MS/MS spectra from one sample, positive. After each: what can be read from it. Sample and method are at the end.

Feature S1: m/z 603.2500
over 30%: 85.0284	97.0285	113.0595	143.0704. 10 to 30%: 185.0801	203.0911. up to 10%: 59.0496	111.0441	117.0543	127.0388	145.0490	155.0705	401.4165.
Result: Ion C24H43O17+, likely [M+H]+ of C24H42O17; structure open. Retention 2.1 min.
Assigned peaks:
- m/z 203.0911 C9H15O5+
- m/z 185.0801 C9H13O4+
- m/z 155.0705 C8H11O3+
- m/z 145.0490 C6H9O4+
- m/z 143.0704 C7H11O3+
- m/z 127.0388 C6H7O3+
- m/z 117.0543 C5H9O3+
- m/z 113.0595 C6H9O2+
- m/z 111.0441 C6H7O2+
- m/z 97.0285 C5H5O2+
- m/z 85.0284 C4H5O2+
- m/z 59.0496 C3H7O+

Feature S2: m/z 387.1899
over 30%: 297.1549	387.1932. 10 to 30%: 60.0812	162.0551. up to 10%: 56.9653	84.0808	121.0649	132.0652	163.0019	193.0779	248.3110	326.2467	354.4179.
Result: Ion C21H27N2O5+, likely [M]+ of C21H27N2O5; structure open. A better scan would help confirm this. Retention 2.1 min.
Assigned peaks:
- m/z 387.1932 precursor
- m/z 162.0551 C9H8NO2+
- m/z 132.0652 C5H10NO3+
- m/z 121.0649 C8H9O+
- m/z 84.0808 C5H10N+
- m/z 60.0812 C3H10N+
Structure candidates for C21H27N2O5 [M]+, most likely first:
- C[N+](C)(C)C(Cc1ccc(O)cc1)C(=O)NC(Cc1ccc(O)cc1)C(=O)O (in silico), p=0.16
- something else, p=0.84

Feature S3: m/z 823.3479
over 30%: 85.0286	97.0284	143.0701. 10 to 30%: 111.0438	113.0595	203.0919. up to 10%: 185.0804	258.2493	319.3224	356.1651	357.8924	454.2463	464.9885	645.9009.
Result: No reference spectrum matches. No confident formula. Small ions: 143.0701 C7H11O3+, 113.0595 C6H9O2+, 111.0438 C6H7O2+, 97.0284 C5H5O2+, 85.0286 C4H5O2+. Retention 2.2 min.

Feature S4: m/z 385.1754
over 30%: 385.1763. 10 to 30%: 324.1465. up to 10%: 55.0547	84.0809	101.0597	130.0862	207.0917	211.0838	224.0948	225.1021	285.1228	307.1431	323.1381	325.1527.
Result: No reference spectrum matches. Ranked ion formulas (unconfirmed): C21H25N2O5+ (score 0.85, explains 89%). If right, neutral C21H24N2O5, [M+H]+. If C21H25N2O5+: main product ions: 323.1381 C19H19N2O3+, 307.1431 C19H19N2O2+, 285.1228 C16H17N2O3+, 225.1021 C14H13N2O+, 207.0917 C14H11N2+, 130.0862 C6H12NO2+, 101.0597 C5H9O2+, 84.0809 C5H10N+, 55.0547 C4H7+. Retention 2.2 min.

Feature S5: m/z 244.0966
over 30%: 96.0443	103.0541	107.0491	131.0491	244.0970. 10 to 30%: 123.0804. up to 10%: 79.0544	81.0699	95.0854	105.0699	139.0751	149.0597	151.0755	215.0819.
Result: Tentatively 2-(3-hydroxypyridin-1-ium-1-yl)-3-phenylpropanoate, O=C(O)C(Cc1ccccc1)[n+]1cccc(O)c1 (C14H14NO3, [M]+). Retention 2.2 min.
Assigned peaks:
- m/z 244.0970 precursor
- m/z 151.0755 C9H11O2+ loss of C5H3NO
- m/z 149.0597 C9H9O2+ loss of C5H5NO
- m/z 139.0751 C8H11O2+ loss of C6H3NO
- m/z 131.0491 C9H7O+ loss of C5H7NO2
- m/z 123.0804 C8H11O+ loss of C6H3NO2
- m/z 107.0491 C7H7O+ loss of C7H7NO2
- m/z 105.0699 C8H9+ loss of C6H5NO3
- m/z 103.0541 C8H7+ loss of C6H7NO3
- m/z 96.0443 C5H6NO+ loss of C9H8O2
- m/z 81.0699 C6H9+ loss of C8H5NO3
- m/z 79.0544 C6H7+ loss of C8H7NO3
Structure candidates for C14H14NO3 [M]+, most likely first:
- 2-(3-hydroxypyridin-1-ium-1-yl)-3-phenylpropanoate, O=C(O)C(Cc1ccccc1)[n+]1cccc(O)c1, p=0.63
- something else, p=0.37

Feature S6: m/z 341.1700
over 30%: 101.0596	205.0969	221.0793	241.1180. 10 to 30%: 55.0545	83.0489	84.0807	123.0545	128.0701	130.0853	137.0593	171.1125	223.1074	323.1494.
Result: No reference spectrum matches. No confident formula. Small ions: 171.1125 C8H15N2O2+, 101.0596 C5H9O2+, 84.0807 C5H10N+, 83.0489 C5H7O+, 55.0545 C4H7+. Retention 2.2 min.

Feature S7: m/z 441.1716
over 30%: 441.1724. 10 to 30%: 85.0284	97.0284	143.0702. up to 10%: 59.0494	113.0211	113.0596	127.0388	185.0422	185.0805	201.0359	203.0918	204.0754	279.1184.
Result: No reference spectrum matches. No confident formula. Losses from the precursor: C6H10O5 to 279.1184. Small ions: 143.0702 C7H11O3+, 127.0388 C6H7O3+, 113.0596 C6H9O2+, 97.0284 C5H5O2+, 85.0284 C4H5O2+, 59.0494 C3H7O+. Retention 2.2 min.

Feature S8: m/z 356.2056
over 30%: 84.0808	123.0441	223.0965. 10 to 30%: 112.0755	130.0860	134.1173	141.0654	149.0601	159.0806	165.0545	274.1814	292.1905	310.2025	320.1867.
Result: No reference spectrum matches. Ranked ion formulas (unconfirmed): C18H30NO6+ (score 0.78, explains 80%). If right, neutral C18H29NO6, [M+H]+. If C18H30NO6+: main product ions: 320.1867 C18H26NO4+, 292.1905 C17H26NO3+, 223.0965 C12H15O4+, 165.0545 C9H9O3+, 159.0806 C11H11O+, 149.0601 C9H9O2+, 134.1173 C6H16NO2+, 130.0860 C6H12NO2+, 123.0441 C7H7O2+, 112.0755 C6H10NO+, 84.0808 C5H10N+. Losses from the precursor: CH2O2 + H2O to 292.1905. Retention 2.2 min.

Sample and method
Organism or sample type: Homo sapiens
MS platform: Q Exactive
Material: stool
Extract: ethanol-water (9:1)
Time: visit 2
Treatment: sleep restriction/sleep loss
Method: C18 reverse phase, positive mode, Q Exactive
Title: ONR Primary - Stool
